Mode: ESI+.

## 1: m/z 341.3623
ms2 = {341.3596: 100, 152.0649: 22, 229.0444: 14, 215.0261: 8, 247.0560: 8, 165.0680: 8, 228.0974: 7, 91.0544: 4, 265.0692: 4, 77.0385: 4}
Small ions: 91.0544 C7H7+, 77.0385 C6H5+. Formula: undetermined. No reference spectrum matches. Eluted at 2303 s.

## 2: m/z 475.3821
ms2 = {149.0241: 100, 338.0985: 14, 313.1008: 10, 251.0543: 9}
Formula candidates: C27H55O4S+ 0.13. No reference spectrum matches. Eluted at 2311 s.

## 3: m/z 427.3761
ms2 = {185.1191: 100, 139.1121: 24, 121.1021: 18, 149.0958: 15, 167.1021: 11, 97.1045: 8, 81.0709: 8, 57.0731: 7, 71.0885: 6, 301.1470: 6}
C26H51O4+; most likely C26H50O4 as [M+H]+. No structure assigned. Likely class: Fatty Acyls. A better scan would help confirm this. Eluted at 2335 s.
Peak formulas, by exact mass: 81.0709 C6H9+ | 121.1021 C9H13+ | 139.1121 C9H15O+ | 149.0958 C10H13O+ | 185.1191 C10H17O3+
Possible structures for C26H50O4 [M+H]+ (probability): 6% bis (2ethylhexyl) sebacate, CCCCC(CC)COC(=O)CCCCCCCCC(=O)OCC(CC)CCCC | 5% Dioctyl sebacate, CCCCCCCCOC(=O)CCCCCCCCC(=O)OCCCCCCCC | 89% not listed

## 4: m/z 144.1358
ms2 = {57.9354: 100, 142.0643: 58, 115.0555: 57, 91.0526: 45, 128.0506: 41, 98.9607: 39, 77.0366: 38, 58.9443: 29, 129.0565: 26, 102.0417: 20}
Formula: undetermined. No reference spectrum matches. Eluted at 2336 s.

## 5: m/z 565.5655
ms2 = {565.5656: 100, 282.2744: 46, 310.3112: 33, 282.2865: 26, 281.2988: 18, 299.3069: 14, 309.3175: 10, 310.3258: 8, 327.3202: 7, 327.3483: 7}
The ion is C36H73N2O2+. Eluted at 2339 s.

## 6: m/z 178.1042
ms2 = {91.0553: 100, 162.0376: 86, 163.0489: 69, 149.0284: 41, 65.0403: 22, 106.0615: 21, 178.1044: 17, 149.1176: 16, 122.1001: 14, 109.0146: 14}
Formula: undetermined. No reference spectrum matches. Eluted at 2342 s.

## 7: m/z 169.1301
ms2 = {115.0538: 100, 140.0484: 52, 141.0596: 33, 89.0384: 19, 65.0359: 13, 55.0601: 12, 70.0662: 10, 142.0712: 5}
Formula: undetermined. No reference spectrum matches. Eluted at 2351 s.

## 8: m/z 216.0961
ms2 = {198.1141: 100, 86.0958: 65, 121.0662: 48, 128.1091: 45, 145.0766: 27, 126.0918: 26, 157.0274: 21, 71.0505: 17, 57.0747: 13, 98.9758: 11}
Small ions: 86.0958 C5H12N+. Formula: undetermined. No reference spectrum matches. Eluted at 2385 s.

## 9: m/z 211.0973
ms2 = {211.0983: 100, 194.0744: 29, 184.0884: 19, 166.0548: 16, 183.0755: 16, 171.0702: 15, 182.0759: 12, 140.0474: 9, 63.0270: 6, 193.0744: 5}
C12H11N4+; most likely C12H10N4 as [M+H]+. No structure assigned. Eluted at 2389 s.

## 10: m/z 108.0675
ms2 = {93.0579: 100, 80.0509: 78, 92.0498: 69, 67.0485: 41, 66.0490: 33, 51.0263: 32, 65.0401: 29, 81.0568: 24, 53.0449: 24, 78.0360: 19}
Small ions: 92.0498 C6H6N+. Formula: undetermined. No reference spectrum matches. Eluted at 2393 s.

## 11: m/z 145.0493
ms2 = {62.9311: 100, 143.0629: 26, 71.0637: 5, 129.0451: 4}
Best ion formula, uncertain: C6H9O4+. Much of the strong signal is not assigned to this ion. Eluted at 2396 s.

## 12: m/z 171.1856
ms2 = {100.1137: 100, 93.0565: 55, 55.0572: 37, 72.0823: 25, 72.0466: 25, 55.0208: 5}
Best ion formula, uncertain: C10H23N2+. The call may need more than this one scan. Much of the strong signal is not assigned to this ion. Eluted at 2396 s.

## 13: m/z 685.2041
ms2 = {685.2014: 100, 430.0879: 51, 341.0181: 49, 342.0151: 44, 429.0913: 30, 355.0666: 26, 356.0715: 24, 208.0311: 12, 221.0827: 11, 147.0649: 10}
Reads as siloxane background ion. A better scan would help confirm this. Eluted at 2397 s.

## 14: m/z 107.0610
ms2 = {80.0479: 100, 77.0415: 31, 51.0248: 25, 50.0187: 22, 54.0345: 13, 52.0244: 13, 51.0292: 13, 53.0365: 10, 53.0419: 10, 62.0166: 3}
Best ion formula, uncertain: C6H7N2+. May be an in-source fragment. Much of the strong signal is not assigned to this ion. Eluted at 2399 s.

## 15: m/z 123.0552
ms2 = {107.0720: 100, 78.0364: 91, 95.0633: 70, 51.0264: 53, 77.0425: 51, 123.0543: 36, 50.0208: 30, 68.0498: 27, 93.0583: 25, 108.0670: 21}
C6H7N2O+; most likely C6H6N2O as [M+H]+. No structure assigned. Much of the strong signal is not assigned to this ion. Eluted at 2399 s.

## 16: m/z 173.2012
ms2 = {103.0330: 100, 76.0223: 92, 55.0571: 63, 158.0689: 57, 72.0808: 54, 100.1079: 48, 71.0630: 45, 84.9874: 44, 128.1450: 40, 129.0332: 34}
Best ion formula, uncertain: C10H25N2+. The call may need more than this one scan. Much of the strong signal is not assigned to this ion. Eluted at 2400 s.

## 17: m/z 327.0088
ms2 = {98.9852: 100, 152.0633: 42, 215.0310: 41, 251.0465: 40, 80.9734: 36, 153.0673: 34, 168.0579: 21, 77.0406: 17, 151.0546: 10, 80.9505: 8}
Formula candidates: C14H12ClO5S+ 0.12. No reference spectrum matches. Eluted at 2400 s.

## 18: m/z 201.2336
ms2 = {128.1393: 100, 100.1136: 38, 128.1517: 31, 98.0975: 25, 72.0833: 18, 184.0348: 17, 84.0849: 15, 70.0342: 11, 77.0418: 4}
The ion is C12H29N2+. A better scan would help confirm this. Much of the strong signal is not assigned to this ion. Eluted at 2401 s.

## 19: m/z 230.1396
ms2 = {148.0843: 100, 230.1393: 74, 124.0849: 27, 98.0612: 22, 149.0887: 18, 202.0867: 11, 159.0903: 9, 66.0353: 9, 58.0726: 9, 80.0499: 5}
The ion is C12H16N5+. A better scan would help confirm this. Much of the strong signal is not assigned to this ion. Eluted at 2401 s.

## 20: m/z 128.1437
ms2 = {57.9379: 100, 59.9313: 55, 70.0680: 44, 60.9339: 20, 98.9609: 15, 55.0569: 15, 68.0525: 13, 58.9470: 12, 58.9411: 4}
The ion is C8H18N+. Much of the strong signal is not assigned to this ion. Eluted at 2402 s.

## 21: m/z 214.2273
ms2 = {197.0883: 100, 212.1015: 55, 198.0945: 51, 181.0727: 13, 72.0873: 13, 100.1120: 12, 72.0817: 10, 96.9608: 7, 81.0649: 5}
The ion is C12H28N3+. This ion alone may not settle the call. Much of the strong signal is not assigned to this ion. Eluted at 2402 s.

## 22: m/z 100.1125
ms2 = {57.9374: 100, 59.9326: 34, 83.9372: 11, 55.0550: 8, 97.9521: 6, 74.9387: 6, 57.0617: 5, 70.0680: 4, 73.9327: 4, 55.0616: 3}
The ion is C6H14N+. May be an in-source fragment. Much of the strong signal is not assigned to this ion. Eluted at 2403 s.

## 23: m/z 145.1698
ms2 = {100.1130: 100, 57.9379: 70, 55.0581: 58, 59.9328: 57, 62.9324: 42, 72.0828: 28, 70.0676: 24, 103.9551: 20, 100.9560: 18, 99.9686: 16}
C8H21N2+; most likely C8H20N2 as [M+H]+. No structure assigned. Much of the strong signal is not assigned to this ion. Eluted at 2403 s.

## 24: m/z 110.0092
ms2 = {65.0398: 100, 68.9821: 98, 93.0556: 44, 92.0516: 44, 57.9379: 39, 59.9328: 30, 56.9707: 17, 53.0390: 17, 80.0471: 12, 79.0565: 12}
Formula: undetermined. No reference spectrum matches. Eluted at 2404 s.

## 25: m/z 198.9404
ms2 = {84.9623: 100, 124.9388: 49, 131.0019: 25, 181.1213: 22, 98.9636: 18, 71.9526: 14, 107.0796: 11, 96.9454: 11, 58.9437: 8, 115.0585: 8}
Reads as inorganic or metal-containing ion. Eluted at 2404 s.

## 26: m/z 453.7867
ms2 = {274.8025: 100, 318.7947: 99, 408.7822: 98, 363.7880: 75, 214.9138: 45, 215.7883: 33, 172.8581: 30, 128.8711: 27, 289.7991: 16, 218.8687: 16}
Reads as inorganic or metal-containing ion. Eluted at 2404 s.

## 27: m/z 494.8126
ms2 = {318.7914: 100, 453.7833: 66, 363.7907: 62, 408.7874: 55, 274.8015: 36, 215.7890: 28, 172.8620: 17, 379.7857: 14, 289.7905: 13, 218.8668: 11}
Reads as inorganic or metal-containing ion. Eluted at 2404 s.

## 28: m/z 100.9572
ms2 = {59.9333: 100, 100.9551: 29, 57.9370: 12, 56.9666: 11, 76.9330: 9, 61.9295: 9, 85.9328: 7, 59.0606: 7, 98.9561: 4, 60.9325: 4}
Reads as inorganic or metal-containing ion. Eluted at 2405 s.

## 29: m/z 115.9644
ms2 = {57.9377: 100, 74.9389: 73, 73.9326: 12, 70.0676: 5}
Reads as inorganic or metal-containing ion. Eluted at 2405 s.

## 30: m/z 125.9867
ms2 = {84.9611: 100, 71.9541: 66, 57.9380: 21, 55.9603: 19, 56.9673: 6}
Reads as inorganic or metal-containing ion. Eluted at 2405 s.

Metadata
Source given for the study: vinegar
Acquired on: Agilent 5977B,  TripleTOF5600
Run details: material: commercial vinegar
Data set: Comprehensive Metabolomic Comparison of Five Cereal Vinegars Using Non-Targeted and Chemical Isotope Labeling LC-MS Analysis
